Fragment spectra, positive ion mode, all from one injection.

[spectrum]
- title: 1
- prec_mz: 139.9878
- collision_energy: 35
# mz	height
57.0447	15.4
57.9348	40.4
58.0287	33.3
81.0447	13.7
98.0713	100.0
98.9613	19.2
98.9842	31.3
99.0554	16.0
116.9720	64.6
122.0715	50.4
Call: Not annotated. The spectrum may be mixed. Observed at 0.8 min.

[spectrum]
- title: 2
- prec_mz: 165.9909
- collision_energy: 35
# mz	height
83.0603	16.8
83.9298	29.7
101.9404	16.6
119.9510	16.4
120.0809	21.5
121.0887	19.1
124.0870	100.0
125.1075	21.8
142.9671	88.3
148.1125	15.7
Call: No confident match or formula. Observed at 0.8 min.

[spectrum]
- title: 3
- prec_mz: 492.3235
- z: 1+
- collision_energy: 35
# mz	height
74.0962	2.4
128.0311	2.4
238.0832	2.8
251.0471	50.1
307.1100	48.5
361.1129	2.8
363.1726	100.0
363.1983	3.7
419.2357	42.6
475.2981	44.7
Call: Tentatively bis(2,4-ditert-butylphenyl) hydrogen phosphate, CC(C)(C)c1ccc(OP(=O)(O)Oc2ccc(C(C)(C)C)cc2C(C)(C)C)c(C(C)(C)C)c1 (C28H43O4P, [M+NH4]+). Class: Organic phosphoric acids and derivatives. Observed at 0.8 min.
Possible structures for C28H43O4P [M+NH4]+ (probability): bis(2,4-ditert-butylphenyl) hydrogen phosphate, CC(C)(C)c1ccc(OP(=O)(O)Oc2ccc(C(C)(C)C)cc2C(C)(C)C)c(C(C)(C)C)c1, p=0.63 | bis(2,6-ditert-butylphenyl) hydrogen phosphate, CC(C)(C)c1cccc(C(C)(C)C)c1OP(=O)(O)Oc1c(C(C)(C)C)cccc1C(C)(C)C, p=0.04 | bis(3,5-ditert-butylphenyl) hydrogen phosphate, CC(C)(C)c1cc(OP(=O)(O)Oc2cc(C(C)(C)C)cc(C(C)(C)C)c2)cc(C(C)(C)C)c1, p=0.03 | none of these, p=0.30
Peaks: 251.0471 = C12H12O4P+ | 307.1100 = C16H20O4P+ (loss of C12H27N) | 363.1726 = C20H28O4P+ (loss of C8H19N) | 419.2357 = C24H36O4P+ (loss of C4H11N) | 475.2981 = C28H44O4P+ (loss of NH3)

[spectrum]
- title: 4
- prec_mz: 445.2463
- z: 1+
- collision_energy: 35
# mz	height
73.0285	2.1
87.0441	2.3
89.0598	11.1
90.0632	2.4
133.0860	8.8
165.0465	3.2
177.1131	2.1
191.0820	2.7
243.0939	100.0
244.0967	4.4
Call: Small ions: 133.0860 C6H13O3+, 89.0598 C4H9O2+. Ranked ion formulas (unconfirmed): C21H38N2O6P+ 0.31. Observed at 1.0 min.

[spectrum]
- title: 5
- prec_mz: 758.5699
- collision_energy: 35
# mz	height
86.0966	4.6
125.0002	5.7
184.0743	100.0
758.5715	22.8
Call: A weak lead: PC 34:2, C42H80NO8P, [M+H]+. The call may need more than this one scan. Observed at 1.0 min.
Peaks: 86.0966 = C5H12N+ | 125.0002 = C2H6O4P+ | 184.0743 = C5H15NO4P+ | 758.5715 = C42H81NO8P+ (precursor)

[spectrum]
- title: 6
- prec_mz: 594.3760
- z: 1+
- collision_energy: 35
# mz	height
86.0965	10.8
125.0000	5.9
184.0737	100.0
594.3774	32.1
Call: Probably PC 21:1;O, C29H56NO9P, as [M+H]+. Observed at 1.1 min.
Peaks: 86.0965 = C5H12N+ | 125.0000 = C2H6O4P+ | 184.0737 = C5H15NO4P+ | 594.3774 = C29H57NO9P+ (precursor)

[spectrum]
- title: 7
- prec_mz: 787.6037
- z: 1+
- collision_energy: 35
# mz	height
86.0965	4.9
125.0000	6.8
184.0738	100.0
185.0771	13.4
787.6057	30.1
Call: The ion is C44H85NO8P+. Class: Glycerophospholipids. The selected precursor is its M+1 isotope peak. Observed at 1.1 min.

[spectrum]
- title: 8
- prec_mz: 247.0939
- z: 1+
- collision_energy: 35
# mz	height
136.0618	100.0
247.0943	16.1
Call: Best ion formula, uncertain: C10H11N6O2+. Observed at 1.7 min.
Peaks: 136.0618 = C5H6N5+ (loss of C5H5NO2) | 247.0943 = C10H11N6O2+ (precursor)

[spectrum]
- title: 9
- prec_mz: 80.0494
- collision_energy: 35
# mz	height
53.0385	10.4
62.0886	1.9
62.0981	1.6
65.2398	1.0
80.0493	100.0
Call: The ion is C5H6N+. May be an in-source fragment. Observed at 1.8 min.
Peaks: 53.0385 = C4H5+ (loss of HCN) | 80.0493 = C5H6N+ (precursor)

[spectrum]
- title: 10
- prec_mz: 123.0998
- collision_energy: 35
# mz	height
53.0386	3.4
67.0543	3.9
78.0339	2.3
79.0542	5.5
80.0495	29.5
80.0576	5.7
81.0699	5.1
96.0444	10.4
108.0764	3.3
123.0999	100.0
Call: The ion is C8H12N+. The selected precursor is its M+1 isotope peak. The spectrum may be mixed. Observed at 2.0 min.

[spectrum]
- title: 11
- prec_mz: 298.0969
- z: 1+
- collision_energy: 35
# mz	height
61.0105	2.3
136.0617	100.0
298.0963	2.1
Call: Tentatively 5'-methylthioadenosine, CSCC1OC(n2cnc3c(N)ncnc32)C(O)C1O (C11H15N5O3S, [M+H]+). Class: 5'-deoxyribonucleosides. Observed at 2.1 min.
Possible structures for C11H15N5O3S [M+H]+ (probability): 5'-methylthioadenosine, CSCC1OC(n2cnc3c(N)ncnc32)C(O)C1O, p=0.59 | none of these, p=0.41
Peaks: 136.0617 = C5H6N5+ (loss of C6H10O3S) | 298.0963 = C11H16N5O3S+ (precursor)

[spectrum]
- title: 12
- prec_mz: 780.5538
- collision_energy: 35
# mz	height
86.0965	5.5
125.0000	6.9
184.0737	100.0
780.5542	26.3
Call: Best ion formula, uncertain: C42H80NNaO8P+. Another ion of the same compound would help confirm this. Observed at 4.2 min.
Peaks: 86.0965 = C5H12N+ | 780.5542 = C42H80NNaO8P+ (precursor)

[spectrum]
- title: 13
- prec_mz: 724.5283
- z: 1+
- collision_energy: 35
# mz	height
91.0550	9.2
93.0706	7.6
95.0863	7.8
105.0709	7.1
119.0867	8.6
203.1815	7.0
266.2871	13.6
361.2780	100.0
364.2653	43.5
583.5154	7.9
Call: The ion is C41H75NO7P+. Observed at 4.4 min.

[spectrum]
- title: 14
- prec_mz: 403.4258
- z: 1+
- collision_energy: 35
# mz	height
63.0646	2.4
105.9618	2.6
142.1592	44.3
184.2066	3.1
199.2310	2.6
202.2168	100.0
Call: Best ion formula, uncertain: C24H55N2O2+. Observed at 4.6 min.
Peaks: 142.1592 = C9H20N+ | 202.2168 = C12H28NO+

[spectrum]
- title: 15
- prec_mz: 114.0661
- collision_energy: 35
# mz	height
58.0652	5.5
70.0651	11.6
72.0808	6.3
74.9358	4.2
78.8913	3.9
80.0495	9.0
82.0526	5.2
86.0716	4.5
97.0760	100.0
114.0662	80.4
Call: Best ion formula, uncertain: C4H8N3O+. The call may need more than this one scan. The spectrum may be mixed. Observed at 4.7 min.

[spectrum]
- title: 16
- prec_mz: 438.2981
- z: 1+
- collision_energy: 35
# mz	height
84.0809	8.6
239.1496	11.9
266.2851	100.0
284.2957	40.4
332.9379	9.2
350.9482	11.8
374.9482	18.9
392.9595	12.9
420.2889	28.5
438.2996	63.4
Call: Probably LPE O-16:1, C21H44NO6P, as [M+H]+. Observed at 5.0 min.
Peaks: 84.0809 = C5H10N+ | 266.2851 = C18H36N+ (loss of C3H9O6P) | 284.2957 = C18H38NO+ (loss of C3H7O5P) | 438.2996 = C21H45NO6P+ (precursor)

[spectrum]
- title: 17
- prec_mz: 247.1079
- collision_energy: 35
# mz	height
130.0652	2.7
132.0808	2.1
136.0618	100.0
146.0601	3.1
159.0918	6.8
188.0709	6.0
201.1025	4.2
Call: Likely formula C13H14N2O3 ([M+H]+, ion C13H15N2O3+). The spectrum may be mixed. Observed at 5.2 min.

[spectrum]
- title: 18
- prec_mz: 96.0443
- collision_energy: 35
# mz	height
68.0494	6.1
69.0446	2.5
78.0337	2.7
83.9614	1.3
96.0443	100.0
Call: Likely formula C5H5NO ([M+H]+, ion C5H6NO+). A better scan would help confirm this. Observed at 5.5 min.
Possible structures for C5H5NO [M+H]+ (probability): 3-hydroxypyridine, Oc1cccnc1, p=0.28 | 2-Pyridone, O=c1cccc[nH]1, p=0.10 | 4-Pyridinol, O=c1cc[nH]cc1, p=0.09 | none of these, p=0.53
Peaks: 68.0494 = C4H6N+ (loss of CO) | 78.0337 = C5H4N+ (loss of H2O) | 96.0443 = C5H6NO+ (precursor)

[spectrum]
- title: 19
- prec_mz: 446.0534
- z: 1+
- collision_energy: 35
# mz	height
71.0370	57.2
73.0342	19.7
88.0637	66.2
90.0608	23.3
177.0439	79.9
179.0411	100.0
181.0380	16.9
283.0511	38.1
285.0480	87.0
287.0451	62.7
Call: No annotation. Observed at 5.6 min.

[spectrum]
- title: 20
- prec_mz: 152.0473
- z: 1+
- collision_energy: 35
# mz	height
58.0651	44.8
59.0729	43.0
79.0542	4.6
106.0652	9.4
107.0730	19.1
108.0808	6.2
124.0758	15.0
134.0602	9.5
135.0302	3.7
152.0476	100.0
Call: Small ions: 79.0542 C6H7+, 58.0651 C3H8N+. The spectrum may be mixed. Observed at 5.7 min.

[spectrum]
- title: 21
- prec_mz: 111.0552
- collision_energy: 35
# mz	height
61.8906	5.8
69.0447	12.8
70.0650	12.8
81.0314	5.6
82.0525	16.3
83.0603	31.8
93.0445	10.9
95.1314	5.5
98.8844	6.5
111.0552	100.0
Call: Likely formula C5H6N2O ([M+H]+, ion C5H7N2O+). Observed at 5.8 min.
Peaks: 69.0447 = C3H5N2+ (loss of C2H2O) | 83.0603 = C4H7N2+ (loss of CO) | 93.0445 = C5H5N2+ (loss of H2O) | 111.0552 = C5H7N2O+ (precursor)

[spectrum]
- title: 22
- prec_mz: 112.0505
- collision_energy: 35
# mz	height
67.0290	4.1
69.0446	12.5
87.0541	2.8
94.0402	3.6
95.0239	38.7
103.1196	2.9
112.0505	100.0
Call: Likely Cytosine, N=c1ccnc(O)[nH]1 or a close isomer (C4H5N3O, [M+H]+). Class: Diazines. Observed at 5.8 min.
Possible structures for C4H5N3O [M+H]+ (probability): Cytosine, N=c1ccnc(O)[nH]1, p=0.45 | none of these, p=0.55
Peaks: 67.0290 = C3H3N2+ (loss of CH3NO) | 69.0446 = C3H5N2+ (loss of HNCO) | 94.0402 = C4H4N3+ (loss of H2O) | 95.0239 = C4H3N2O+ (loss of NH3) | 112.0505 = C4H6N3O+ (precursor)

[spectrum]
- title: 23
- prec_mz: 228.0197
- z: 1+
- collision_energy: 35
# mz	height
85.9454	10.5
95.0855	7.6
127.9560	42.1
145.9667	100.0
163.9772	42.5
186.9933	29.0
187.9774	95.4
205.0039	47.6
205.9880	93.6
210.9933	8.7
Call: Likely inorganic or metal-containing ion. A better scan would help confirm this. Observed at 6.0 min.

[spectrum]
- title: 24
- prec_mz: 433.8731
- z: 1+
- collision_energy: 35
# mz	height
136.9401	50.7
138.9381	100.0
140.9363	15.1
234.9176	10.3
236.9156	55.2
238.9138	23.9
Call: Likely inorganic or metal-containing ion. Observed at 6.6 min.

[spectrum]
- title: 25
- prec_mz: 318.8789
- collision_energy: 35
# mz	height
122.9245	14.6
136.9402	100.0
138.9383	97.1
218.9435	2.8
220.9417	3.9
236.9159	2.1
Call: Likely inorganic or metal-containing ion. The spectrum may be mixed. Observed at 6.6 min.

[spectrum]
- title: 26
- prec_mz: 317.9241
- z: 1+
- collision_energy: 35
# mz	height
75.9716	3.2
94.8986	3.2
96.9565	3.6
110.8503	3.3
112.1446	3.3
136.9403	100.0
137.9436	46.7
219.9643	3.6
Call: Likely inorganic or metal-containing ion. Observed at 6.6 min.

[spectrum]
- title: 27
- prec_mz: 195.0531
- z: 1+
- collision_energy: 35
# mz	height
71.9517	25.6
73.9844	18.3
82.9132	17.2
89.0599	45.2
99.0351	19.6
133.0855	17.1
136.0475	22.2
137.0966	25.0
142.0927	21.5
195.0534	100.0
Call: The ion is C7H12KN2O2+. Another ion of the same compound would help confirm this. Observed at 6.6 min.

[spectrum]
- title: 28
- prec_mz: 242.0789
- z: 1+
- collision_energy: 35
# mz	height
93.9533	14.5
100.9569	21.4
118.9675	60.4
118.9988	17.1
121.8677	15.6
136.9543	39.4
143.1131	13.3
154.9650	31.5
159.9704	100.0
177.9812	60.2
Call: The ion is C9H17KNO4+. Another ion of the same compound would help confirm this. Some main peaks are unassigned, so the spectrum may be mixed. Observed at 6.6 min.

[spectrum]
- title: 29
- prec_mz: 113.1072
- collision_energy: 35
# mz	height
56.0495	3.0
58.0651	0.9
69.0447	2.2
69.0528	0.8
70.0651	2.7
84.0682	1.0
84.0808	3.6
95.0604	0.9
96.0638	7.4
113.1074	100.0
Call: Likely 1,4-Diazabicyclo[2.2.2]octane, C1CN2CCN1CC2 (C6H12N2, [M+H]+). Class: Diazinanes. Observed at 6.8 min.
Possible structures for C6H12N2 [M+H]+ (probability): 1,4-Diazabicyclo[2.2.2]octane, C1CN2CCN1CC2, p=0.75 | none of these, p=0.25
Peaks: 56.0495 = C3H6N+ (loss of C3H7N) | 58.0651 = C3H8N+ (loss of C3H5N) | 69.0447 = C3H5N2+ (loss of C3H8) | 70.0651 = C4H8N+ (loss of C2H5N) | 84.0808 = C5H10N+ (loss of CH3N) | 113.1074 = C6H13N2+ (precursor)

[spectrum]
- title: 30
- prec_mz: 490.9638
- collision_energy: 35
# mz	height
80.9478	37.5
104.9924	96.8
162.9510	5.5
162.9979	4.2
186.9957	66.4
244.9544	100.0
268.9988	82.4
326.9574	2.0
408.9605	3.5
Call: Probably not a sample metabolite as such: salt cluster ion, C10H15O10ClNa7+. Observed at 7.0 min.

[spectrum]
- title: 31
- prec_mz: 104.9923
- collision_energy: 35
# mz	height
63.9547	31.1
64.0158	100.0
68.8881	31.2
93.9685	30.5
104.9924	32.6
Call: Likely inorganic or metal-containing ion. Observed at 7.0 min.

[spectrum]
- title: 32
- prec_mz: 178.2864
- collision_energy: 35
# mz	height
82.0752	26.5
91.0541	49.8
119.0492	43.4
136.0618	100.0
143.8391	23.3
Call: No confident match or formula. The spectrum may be mixed. Observed at 7.1 min.

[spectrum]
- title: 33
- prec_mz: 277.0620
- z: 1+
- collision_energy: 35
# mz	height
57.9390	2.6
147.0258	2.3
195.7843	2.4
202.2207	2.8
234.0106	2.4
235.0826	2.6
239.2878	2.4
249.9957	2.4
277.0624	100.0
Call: The ion is C8H18KN2O4S+. Another ion of the same compound would help confirm this. Observed at 7.4 min.

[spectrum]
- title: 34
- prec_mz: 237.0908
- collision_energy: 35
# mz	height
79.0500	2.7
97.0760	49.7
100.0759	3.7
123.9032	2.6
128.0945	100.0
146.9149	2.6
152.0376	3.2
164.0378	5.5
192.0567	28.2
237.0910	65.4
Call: Small ions: 97.0760 C5H9N2+. Ranked ion formulas (unconfirmed): C8H17N2O4S+ 0.16. Observed at 7.4 min.

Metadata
Species: Homo sapiens
MS platform: Thermo Orbitrap Fusion Lumos Tribrid
Study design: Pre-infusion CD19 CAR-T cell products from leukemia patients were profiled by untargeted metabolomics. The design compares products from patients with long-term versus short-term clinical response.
Clinical group: leukemia
Method: HILIC positive mode
Material: pre-infusion CD19 CAR-T cells
Run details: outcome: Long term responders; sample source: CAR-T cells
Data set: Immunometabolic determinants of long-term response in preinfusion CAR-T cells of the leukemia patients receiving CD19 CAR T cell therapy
